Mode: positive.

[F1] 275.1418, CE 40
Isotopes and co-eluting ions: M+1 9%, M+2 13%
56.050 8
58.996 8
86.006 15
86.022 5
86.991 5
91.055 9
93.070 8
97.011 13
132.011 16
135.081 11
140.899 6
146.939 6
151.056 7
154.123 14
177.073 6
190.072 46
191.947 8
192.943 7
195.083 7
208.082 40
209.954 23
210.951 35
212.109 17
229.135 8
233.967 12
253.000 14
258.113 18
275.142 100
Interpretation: Composition C12H23N2O3S+; not identified further. A better scan would help confirm this. Retention 207 s.

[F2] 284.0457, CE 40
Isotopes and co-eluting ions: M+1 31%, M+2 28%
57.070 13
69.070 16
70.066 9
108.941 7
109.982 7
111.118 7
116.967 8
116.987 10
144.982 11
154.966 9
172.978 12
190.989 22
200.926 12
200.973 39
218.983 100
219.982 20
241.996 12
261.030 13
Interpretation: Likely inorganic or metal-containing ion. Confidence 0.80. Retention 207 s.

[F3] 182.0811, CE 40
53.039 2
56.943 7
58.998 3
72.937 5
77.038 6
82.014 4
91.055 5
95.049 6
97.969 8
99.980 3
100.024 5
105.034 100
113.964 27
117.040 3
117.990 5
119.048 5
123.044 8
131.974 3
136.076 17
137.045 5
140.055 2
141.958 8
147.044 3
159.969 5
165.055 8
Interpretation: C9H12NO3+; most likely C9H11NO3 as [M+H]+. No structure assigned. Confidence 0.84. Retention 207 s.
Fragment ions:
- 165.055 C9H9O3+
- 136.076 C8H10NO+
- 123.044 C7H7O2+
- 119.048 C8H7O+
- 105.034 C7H5O+
- 95.049 C6H7O+
- 91.055 C7H7+
- 77.038 C6H5+

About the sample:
Sample origin: Homo sapiens
Instrument: Thermo Orbitrap Exploris 120
Preparation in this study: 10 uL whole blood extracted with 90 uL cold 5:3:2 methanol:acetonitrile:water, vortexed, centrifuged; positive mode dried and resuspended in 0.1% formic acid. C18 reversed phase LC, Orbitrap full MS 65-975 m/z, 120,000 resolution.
This injection: method: positive ion mode, C18; material: whole blood; chromatography: Reversed phase; ACQUITY UPLC BEH C18 (100 x 2.1mm,1.7um)
Study: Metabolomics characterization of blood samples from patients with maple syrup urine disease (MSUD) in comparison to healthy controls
